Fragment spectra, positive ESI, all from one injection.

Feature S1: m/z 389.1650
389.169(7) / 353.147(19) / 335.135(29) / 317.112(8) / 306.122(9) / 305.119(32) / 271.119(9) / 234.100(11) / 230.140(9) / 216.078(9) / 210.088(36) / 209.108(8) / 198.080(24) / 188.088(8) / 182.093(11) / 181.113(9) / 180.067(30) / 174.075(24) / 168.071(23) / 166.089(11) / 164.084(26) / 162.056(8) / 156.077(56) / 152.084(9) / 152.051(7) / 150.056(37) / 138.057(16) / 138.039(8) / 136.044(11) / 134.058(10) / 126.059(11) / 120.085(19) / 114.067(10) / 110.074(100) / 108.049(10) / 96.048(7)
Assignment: C15H25N4O8+; most likely C15H24N4O8 as [M+H]+. No structure assigned. tR 0.7 min.
Peak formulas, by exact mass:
  m/z 389.169 C15H25N4O8+ precursor
  m/z 353.147 C15H21N4O6+ (loss of 2 H2O)
  m/z 335.135 C15H19N4O5+ (loss of 3 H2O)
  m/z 230.140 C11H20NO4+
  m/z 210.088 C9H12N3O3+
  m/z 209.108 C14H13N2+
  m/z 182.093 C8H12N3O2+
  m/z 174.075 C7H12NO4+
  m/z 156.077 C6H10N3O2+
  m/z 150.056 C8H8NO2+
  m/z 138.039 C3H8NO5+
Ranked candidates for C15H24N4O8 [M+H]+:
  O=C(CCNCC(=O)C(O)C(O)C(O)CO)NC(Cc1cnc[nH]1)C(=O)O (in silico), p=17%
  O=C(CCNCC1(O)OC(CO)C(O)C1O)NC(Cc1cnc[nH]1)C(=O)O (in silico), p=3%
  not listed, p=80%

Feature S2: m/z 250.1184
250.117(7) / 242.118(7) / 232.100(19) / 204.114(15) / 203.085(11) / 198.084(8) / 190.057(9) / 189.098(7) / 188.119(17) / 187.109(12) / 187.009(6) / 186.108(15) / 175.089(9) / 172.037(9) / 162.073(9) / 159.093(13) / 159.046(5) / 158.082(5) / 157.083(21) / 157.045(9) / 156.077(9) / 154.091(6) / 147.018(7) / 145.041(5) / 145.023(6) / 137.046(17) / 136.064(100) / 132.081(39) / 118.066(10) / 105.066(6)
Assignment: Best ion formula, uncertain: C12H16N3O3+. tR 0.8 min.
Peak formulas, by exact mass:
  m/z 250.117 C12H16N3O3+ precursor
  m/z 204.114 C11H14N3O+ (loss of CH2O2)
  m/z 188.119 C11H14N3+ (loss of CH2O3)
  m/z 159.093 C10H11N2+ (loss of C2H5NO3)
  m/z 158.082 C7H12NO3+ (loss of C5H4N2)
  m/z 156.077 C6H10N3O2+ (loss of C6H6O)
  m/z 145.041 C8H5N2O+
  m/z 132.081 C9H10N+
  m/z 118.066 C8H8N+
  m/z 105.066 C3H9N2O2+

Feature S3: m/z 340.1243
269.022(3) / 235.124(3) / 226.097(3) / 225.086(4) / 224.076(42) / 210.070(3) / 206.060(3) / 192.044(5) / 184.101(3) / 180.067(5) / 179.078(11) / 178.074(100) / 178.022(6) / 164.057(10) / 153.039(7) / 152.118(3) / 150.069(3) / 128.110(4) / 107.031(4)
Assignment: Best ion formula, uncertain: C13H18N5O6+. tR 0.8 min.
Peak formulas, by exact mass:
  m/z 224.076 C8H10N5O3+
  m/z 180.067 C9H10NO3+
Ranked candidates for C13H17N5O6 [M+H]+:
  CC(Nc1nc2c(ncn2C2CC(O)C(CO)O2)c(=O)[nH]1)C(=O)O, p=42%
  not listed, p=58%

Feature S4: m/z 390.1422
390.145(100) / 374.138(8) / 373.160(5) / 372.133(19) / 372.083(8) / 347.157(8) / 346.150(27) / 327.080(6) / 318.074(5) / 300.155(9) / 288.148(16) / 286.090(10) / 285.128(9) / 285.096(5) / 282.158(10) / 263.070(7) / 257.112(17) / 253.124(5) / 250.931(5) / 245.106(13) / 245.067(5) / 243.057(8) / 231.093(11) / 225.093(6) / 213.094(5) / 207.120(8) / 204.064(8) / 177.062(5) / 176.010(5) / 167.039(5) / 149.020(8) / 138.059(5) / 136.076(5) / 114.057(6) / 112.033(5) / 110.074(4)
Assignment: C19H21FN3O5+; most likely C19H20FN3O5 as [M+H]+. No structure assigned. A better scan would help confirm this. tR 3.0 min.
Peak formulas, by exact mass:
  m/z 390.145 C19H21FN3O5+ precursor
  m/z 372.133 C19H19FN3O4+ (loss of H2O)
  m/z 327.080 C17H12FN2O4+ (loss of C2H9NO)
  m/z 285.128 C18H18FO2+
  m/z 257.112 C11H17N2O5+
  m/z 245.106 C17H13N2+
  m/z 225.093 C12H14FO3+
  m/z 207.120 C13H16FO+
  m/z 204.064 C11H10NO3+
  m/z 149.020 C3H5N2O5+
Ranked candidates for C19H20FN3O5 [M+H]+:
  O=C(O)c1cn(C2CC2)c2cc(N3CCN(C(=O)CO)CC3)c(F)cc2c1=O, p=25%
  not listed, p=75%

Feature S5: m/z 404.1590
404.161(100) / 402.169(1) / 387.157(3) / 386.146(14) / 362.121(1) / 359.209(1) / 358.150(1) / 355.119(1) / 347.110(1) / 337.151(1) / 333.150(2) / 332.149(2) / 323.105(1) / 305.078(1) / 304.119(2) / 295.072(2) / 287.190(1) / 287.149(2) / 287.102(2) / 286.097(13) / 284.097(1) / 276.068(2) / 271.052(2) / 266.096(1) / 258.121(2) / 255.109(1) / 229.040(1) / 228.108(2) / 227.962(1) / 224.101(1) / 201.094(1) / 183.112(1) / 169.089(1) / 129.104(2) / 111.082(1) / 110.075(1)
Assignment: Precursor loses H2O to 386.146. Candidate ion formulas, none certain: C23H22N3O4+ (score 0.84, explains 77%). If right, neutral C23H21N3O4, [M+H]+. Under C23H22N3O4+: peaks explained: 386.146 C23H20N3O3+, 333.150 C22H21O3+, 305.078 C19H13O4+, 295.072 C16H11N2O4+, 286.097 C18H12N3O+, 266.096 C20H12N+, 258.121 C14H16N3O2+, 224.101 C10H14N3O3+, 183.112 C9H15N2O2+, 111.082 C7H11O+. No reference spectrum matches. tR 3.0 min.

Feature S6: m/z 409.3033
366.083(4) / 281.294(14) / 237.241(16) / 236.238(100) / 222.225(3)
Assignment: Best ion formula, uncertain: C21H42N2NaO4+. This ion alone may not settle the call. tR 3.3 min.
Peak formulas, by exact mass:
  m/z 281.294 C18H37N2+
  m/z 236.238 C16H30N+

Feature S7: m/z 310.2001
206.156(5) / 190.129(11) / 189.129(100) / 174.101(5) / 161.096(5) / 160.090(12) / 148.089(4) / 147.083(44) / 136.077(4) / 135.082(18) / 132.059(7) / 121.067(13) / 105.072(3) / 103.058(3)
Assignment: Best ion formula, uncertain: C17H28NO4+. A better scan would help confirm this. tR 3.7 min.

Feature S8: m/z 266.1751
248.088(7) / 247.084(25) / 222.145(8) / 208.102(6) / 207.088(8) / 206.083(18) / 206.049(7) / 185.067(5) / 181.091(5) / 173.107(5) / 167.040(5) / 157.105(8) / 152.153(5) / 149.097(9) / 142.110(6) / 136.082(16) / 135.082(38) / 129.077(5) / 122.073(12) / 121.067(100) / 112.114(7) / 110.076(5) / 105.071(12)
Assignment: Best ion formula, uncertain: C15H24NO3+. Much of the strong signal is not assigned to this ion. tR 3.8 min.

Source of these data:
Source given for the study: animalia
Instrument: maXis
Preparation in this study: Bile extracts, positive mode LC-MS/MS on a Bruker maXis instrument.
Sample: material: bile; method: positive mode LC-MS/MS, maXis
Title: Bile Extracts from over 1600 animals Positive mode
